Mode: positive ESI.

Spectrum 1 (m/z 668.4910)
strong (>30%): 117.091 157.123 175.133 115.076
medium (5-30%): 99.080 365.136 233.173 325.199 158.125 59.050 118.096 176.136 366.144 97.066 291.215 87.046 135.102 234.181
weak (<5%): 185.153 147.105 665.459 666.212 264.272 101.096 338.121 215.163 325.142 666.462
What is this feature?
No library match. Tentative formulas, best first: C41H66NO6+, score 0.21. Low-mass fragments fit 135.102 C6H15O3+, 87.046 C4H7O2+, 59.050 C3H7O+. Observed at 587 s.

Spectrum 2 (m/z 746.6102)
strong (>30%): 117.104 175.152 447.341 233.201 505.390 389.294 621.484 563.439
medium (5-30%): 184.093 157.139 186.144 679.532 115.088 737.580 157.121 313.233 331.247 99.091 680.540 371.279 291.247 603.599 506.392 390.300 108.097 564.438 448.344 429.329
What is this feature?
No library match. Formula: undetermined. Low-mass fragments fit 117.104 C5H13N2O+, 115.088 C5H11N2O+, 99.091 C5H11N2+. Observed at 565 s.

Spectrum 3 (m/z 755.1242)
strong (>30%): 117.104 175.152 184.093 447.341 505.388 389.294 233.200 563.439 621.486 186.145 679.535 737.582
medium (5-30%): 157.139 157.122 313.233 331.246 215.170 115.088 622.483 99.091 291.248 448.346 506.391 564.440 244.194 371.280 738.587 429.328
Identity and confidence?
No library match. Formula: undetermined. Low-mass fragments fit 117.104 C5H13N2O+, 115.088 C5H11N2O+, 99.091 C5H11N2+. Observed at 566 s.

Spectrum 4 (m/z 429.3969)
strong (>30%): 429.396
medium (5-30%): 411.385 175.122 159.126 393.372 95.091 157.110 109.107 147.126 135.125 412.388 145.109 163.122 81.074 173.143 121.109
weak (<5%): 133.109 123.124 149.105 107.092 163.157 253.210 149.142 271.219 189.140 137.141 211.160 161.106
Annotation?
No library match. Formula: undetermined. Precursor loses H2O to 411.385. Low-mass fragments fit 163.157 C6H19N4O+, 147.126 C5H15N4O+. Observed at 566 s.

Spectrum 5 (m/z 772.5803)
strong (>30%): 157.123 [C9H17O2+]
medium (5-30%): 99.081 [C6H11O+] 215.164 [C12H23O3+] 206.141 [C9H20NO4+] 117.091 [C6H13O2+] 177.118 115.075 [C6H11O2+] 429.286 233.175 [C12H25O4+] 371.240 273.207 [C15H29O4+] 175.134 [C9H19O3+] 158.125 353.230 235.163 487.325
weak (<5%): 295.189 [C17H27O4+] 101.096 [C6H13O+] 331.248 [C18H35O5+] 81.033 [C5H5O+] 255.158 159.138 770.516 661.453 527.355 469.313 719.492 313.200
Identity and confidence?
Best ion formula, uncertain: C39H82NO13+. Confidence 0.53. Observed at 625 s.
Candidates for C39H78O13 [M+NH4]+, with the chance of each: C=CCOCC(C)OCC(C)OCC(C)OCC(C)OCC(C)OCC(C)OCC(C)OCC(C)OCC(C)OCC(C)OCC(C)OCC(C)O (in silico), p=9%; C=CCOC(C)COC(C)COC(C)COC(C)COC(C)COC(C)COC(C)COC(C)COC(C)COC(C)COC(C)COC(C)CO (in silico), p=4%; none of these, p=87%

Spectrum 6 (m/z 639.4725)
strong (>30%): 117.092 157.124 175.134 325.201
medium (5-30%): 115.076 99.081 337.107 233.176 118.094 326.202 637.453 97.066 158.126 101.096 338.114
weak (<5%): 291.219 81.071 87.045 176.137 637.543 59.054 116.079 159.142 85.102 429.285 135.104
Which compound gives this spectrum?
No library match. Tentative formulas, best first: C33H67O11+, score 0.17. Observed at 575 s.

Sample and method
Sample origin: Homo sapiens
MS platform: maXis
Study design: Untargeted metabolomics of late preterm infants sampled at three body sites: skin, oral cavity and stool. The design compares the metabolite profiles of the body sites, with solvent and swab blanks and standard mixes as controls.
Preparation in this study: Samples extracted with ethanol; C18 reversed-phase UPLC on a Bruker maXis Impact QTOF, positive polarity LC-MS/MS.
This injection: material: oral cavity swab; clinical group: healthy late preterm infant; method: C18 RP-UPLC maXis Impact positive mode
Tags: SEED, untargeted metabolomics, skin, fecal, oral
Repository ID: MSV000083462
